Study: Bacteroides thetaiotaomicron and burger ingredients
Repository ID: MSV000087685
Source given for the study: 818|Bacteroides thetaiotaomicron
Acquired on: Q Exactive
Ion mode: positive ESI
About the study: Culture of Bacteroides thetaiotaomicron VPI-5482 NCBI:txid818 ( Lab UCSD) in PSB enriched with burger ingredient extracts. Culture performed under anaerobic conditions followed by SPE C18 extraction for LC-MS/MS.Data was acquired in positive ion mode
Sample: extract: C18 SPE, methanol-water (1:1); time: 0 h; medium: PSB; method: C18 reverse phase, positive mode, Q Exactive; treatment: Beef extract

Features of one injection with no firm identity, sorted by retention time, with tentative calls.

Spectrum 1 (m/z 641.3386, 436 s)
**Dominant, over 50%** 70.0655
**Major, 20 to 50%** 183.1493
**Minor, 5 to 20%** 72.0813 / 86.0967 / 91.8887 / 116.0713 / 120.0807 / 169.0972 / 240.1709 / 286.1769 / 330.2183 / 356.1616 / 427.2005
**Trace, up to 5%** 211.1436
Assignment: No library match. No formula scored well. Low-mass fragments fit 169.0972 C8H13N2O2+, 120.0807 C8H10N+, 116.0713 C5H10NO2+, 86.0967 C5H12N+, 72.0813 C4H10N+, 70.0655 C4H8N+. Often a marker: 120.0807 (phenylalanine immonium), 86.0967 (leucine or isoleucine immonium), 70.0655 (proline immonium); isomers are possible.

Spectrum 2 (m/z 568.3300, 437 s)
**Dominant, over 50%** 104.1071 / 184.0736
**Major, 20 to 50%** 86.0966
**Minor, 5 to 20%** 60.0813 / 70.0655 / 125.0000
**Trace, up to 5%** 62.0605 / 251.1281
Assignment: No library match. No formula scored well. Low-mass fragments fit 104.1071 C5H14NO+, 86.0966 C5H12N+, 70.0655 C4H8N+, 60.0813 C3H10N+. Often a marker: 104.1071 (choline); isomers are possible.

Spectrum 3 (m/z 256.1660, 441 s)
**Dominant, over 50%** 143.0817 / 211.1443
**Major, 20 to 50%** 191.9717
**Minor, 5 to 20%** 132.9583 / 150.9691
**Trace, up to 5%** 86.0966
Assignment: C12H22N3O3+; most likely C12H21N3O3 as [M+H]+. No structure assigned. Class: Carboxylic acids and derivatives. Confidence 0.72.
Assigned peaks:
211.1443 C11H19N2O2+ (loss of CH3NO)
143.0817 C6H11N2O2+
86.0966 C5H12N+

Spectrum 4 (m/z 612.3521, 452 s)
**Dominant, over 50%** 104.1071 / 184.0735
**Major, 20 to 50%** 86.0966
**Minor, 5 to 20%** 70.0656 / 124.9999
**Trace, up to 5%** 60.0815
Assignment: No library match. No formula scored well. Low-mass fragments fit 104.1071 C5H14NO+, 86.0966 C5H12N+, 70.0656 C4H8N+. Often a marker: 104.1071 (choline); isomers are possible.

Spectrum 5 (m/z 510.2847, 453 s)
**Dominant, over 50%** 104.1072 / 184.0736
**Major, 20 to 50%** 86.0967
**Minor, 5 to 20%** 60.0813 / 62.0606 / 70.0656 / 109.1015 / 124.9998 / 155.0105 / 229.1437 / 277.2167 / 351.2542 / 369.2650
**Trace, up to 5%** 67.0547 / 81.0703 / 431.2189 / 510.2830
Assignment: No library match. Tentative formulas, best first: C23H45NO9P+, score 0.40. Low-mass fragments fit 109.1015 C8H13+, 104.1072 C5H14NO+, 86.0967 C5H12N+, 70.0656 C4H8N+, 62.0606 C2H8NO+, 60.0813 C3H10N+. Often a marker: 104.1072 (choline); isomers are possible.

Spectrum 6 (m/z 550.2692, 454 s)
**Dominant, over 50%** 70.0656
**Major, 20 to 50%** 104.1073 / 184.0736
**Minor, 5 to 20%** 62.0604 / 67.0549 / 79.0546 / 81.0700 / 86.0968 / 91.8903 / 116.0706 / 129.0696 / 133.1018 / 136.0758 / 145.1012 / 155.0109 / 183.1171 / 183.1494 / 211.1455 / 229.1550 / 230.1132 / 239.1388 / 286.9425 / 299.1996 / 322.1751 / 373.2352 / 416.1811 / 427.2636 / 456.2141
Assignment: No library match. No formula scored well. Low-mass fragments fit 145.1012 C11H13+, 136.0758 C8H10NO+, 133.1018 C10H13+, 129.0696 C10H9+, 116.0706 C5H10NO2+, 104.1073 C5H14NO+, 86.0968 C5H12N+, 81.0700 C6H9+, 79.0546 C6H7+, 70.0656 C4H8N+, 67.0549 C5H7+, 62.0604 C2H8NO+. Often a marker: 104.1073 (choline), 70.0656 (proline immonium); isomers are possible.

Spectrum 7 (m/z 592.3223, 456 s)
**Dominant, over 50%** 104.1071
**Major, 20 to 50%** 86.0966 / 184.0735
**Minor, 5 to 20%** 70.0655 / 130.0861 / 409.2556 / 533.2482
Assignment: A weak lead: LPC 18:1;O3, C26H52NO10P, [M+Na]+. Confidence 0.54.
Assigned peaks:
533.2482 C23H43NaO10P+ (loss of C3H9N)
409.2556 C21H38NaO6+
130.0861 C6H12NO2+
104.1071 C5H14NO+
86.0966 C5H12N+
70.0655 C4H8N+

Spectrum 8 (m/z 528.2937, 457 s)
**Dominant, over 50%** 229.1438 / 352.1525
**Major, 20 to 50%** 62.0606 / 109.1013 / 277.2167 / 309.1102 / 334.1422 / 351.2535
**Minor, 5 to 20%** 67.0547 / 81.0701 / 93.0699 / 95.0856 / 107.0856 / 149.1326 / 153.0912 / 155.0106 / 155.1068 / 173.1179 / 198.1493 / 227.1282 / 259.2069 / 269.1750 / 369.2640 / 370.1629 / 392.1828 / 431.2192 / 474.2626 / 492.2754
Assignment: Best ion formula, uncertain: C23H47NO10P+. Confidence 0.65.
Assigned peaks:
474.2626 C23H41NO7P+ (loss of 3 H2O)
431.2192 C21H36O7P+ (loss of C2H11NO3)
370.1629 C14H29NO8P+
369.2640 C21H37O5+
352.1525 C14H27NO7P+
351.2535 C21H35O4+
309.1102 C12H22O7P+
277.2167 C18H29O2+
269.1750 C15H25O4+
259.2069 C18H27O+
229.1438 C12H21O4+
227.1282 C12H19O4+
198.1493 C11H20NO2+
173.1179 C9H17O3+
155.1068 C9H15O2+
155.0106 C3H8O5P+
153.0912 C9H13O2+
149.1326 C11H17+
109.1013 C8H13+
107.0856 C8H11+
95.0856 C7H11+
93.0699 C7H9+
81.0701 C6H9+
67.0547 C5H7+
62.0606 C2H8NO+

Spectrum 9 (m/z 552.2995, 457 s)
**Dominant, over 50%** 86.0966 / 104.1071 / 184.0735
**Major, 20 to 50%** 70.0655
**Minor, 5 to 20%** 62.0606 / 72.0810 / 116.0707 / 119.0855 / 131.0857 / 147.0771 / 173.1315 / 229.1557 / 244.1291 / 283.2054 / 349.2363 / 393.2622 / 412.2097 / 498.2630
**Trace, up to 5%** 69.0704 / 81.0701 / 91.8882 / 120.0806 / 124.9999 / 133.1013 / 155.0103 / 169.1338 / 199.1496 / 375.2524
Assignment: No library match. Tentative formulas, best first: C23H47NNaO12+, score 0.14. Low-mass fragments fit 147.0771 C5H11N2O3+, 131.0857 C10H11+, 119.0855 C9H11+, 116.0707 C5H10NO2+, 104.1071 C5H14NO+, 86.0966 C5H12N+, 72.0810 C4H10N+, 70.0655 C4H8N+, 62.0606 C2H8NO+. Often a marker: 104.1071 (choline), 70.0655 (proline immonium); isomers are possible.

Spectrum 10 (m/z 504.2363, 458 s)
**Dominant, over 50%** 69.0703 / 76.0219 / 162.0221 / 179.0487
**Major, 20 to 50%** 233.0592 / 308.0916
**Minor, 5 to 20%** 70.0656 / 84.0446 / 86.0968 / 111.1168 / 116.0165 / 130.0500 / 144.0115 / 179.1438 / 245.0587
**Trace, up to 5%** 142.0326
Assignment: C22H38N3O8S+; most likely C22H37N3O8S as [M+H]+. No structure assigned. Class: Carboxylic acids and derivatives. Confidence 0.76.
Assigned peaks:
308.0916 C10H18N3O6S+
179.1438 C12H19O+
162.0221 C5H8NO3S+
144.0115 C5H6NO2S+
142.0326 C6H8NOS+
130.0500 C5H8NO3+
116.0165 C4H6NOS+
111.1168 C8H15+
86.0968 C5H12N+
84.0446 C4H6NO+
76.0219 C2H6NS+
70.0656 C4H8N+
69.0703 C5H9+

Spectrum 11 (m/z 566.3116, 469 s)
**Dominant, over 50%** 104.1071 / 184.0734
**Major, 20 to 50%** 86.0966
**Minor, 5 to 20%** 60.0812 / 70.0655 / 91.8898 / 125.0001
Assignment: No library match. No formula scored well. Low-mass fragments fit 104.1071 C5H14NO+, 86.0966 C5H12N+, 70.0655 C4H8N+, 60.0812 C3H10N+. Often a marker: 104.1071 (choline); isomers are possible.

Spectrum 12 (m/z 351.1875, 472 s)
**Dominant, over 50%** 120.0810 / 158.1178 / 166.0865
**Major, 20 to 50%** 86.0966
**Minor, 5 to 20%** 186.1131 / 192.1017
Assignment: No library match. Tentative formulas, best first: C13H27N4O7+, score 0.30. Low-mass fragments fit 158.1178 C8H16NO2+, 120.0810 C8H10N+, 86.0966 C5H12N+. Often a marker: 120.0810 (phenylalanine immonium), 86.0966 (leucine or isoleucine immonium); isomers are possible.

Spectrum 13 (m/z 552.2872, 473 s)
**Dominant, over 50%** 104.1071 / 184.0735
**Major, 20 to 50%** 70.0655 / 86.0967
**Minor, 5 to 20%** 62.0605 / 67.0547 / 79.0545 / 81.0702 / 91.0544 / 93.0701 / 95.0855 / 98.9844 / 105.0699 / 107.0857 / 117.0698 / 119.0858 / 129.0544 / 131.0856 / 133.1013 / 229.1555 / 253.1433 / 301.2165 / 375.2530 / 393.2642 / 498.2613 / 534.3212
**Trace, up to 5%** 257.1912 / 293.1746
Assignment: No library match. No formula scored well. Low-mass fragments fit 133.1013 C10H13+, 131.0856 C10H11+, 119.0858 C9H11+, 117.0698 C9H9+, 107.0857 C8H11+, 105.0699 C8H9+, 104.1071 C5H14NO+, 95.0855 C7H11+, 93.0701 C7H9+, 91.0544 C7H7+, 86.0967 C5H12N+, 81.0702 C6H9+, 79.0545 C6H7+, 70.0655 C4H8N+, 67.0547 C5H7+, 62.0605 C2H8NO+. Often a marker: 104.1071 (choline), 70.0655 (proline immonium); isomers are possible.

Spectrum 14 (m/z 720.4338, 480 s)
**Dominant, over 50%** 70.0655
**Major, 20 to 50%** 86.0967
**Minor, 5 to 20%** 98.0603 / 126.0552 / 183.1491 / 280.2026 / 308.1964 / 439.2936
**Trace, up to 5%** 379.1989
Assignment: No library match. No formula scored well. Low-mass fragments fit 126.0552 C6H8NO2+, 98.0603 C5H8NO+, 86.0967 C5H12N+, 70.0655 C4H8N+. Often a marker: 86.0967 (leucine or isoleucine immonium), 70.0655 (proline immonium); isomers are possible.

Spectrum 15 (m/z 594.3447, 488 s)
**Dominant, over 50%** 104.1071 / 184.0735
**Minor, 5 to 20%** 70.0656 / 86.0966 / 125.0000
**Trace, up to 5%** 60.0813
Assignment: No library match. No formula scored well. Low-mass fragments fit 104.1071 C5H14NO+, 86.0966 C5H12N+, 70.0656 C4H8N+. Often a marker: 104.1071 (choline); isomers are possible.

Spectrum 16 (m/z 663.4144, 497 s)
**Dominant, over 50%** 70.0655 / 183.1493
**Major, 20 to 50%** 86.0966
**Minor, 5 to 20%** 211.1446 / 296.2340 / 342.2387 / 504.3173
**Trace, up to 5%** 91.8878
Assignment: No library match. No formula scored well. Low-mass fragments fit 86.0966 C5H12N+, 70.0655 C4H8N+. Often a marker: 86.0966 (leucine or isoleucine immonium), 70.0655 (proline immonium); isomers are possible.

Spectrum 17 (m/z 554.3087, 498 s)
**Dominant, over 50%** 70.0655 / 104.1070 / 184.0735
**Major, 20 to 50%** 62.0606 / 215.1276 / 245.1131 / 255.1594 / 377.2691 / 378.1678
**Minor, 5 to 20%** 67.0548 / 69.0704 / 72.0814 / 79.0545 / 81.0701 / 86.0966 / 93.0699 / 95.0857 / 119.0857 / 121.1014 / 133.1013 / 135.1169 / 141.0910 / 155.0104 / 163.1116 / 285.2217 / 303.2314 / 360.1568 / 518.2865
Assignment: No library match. Tentative formulas, best first: C30H45NNaO7+, score 0.09. Precursor loses 2 H2O to 518.2865. Low-mass fragments fit 141.0910 C8H13O2+, 135.1169 C10H15+, 133.1013 C10H13+, 121.1014 C9H13+, 119.0857 C9H11+, 104.1070 C5H14NO+, 95.0857 C7H11+, 93.0699 C7H9+, 86.0966 C5H12N+, 81.0701 C6H9+, 79.0545 C6H7+, 72.0814 C4H10N+, 70.0655 C4H8N+, 69.0704 C5H9+, 67.0548 C5H7+, 62.0606 C2H8NO+. Often a marker: 104.1070 (choline), 70.0655 (proline immonium); isomers are possible.

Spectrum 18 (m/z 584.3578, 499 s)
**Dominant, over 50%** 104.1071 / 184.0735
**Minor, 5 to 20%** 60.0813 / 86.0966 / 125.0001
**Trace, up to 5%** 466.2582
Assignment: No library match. No formula scored well. Low-mass fragments fit 104.1071 C5H14NO+, 86.0966 C5H12N+, 60.0813 C3H10N+. Often a marker: 104.1071 (choline); isomers are possible.

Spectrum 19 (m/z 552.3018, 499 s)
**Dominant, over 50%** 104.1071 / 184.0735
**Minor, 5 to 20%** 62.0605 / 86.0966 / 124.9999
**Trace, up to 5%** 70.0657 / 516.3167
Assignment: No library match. No formula scored well. Low-mass fragments fit 104.1071 C5H14NO+, 86.0966 C5H12N+, 62.0605 C2H8NO+. Often a marker: 104.1071 (choline); isomers are possible.
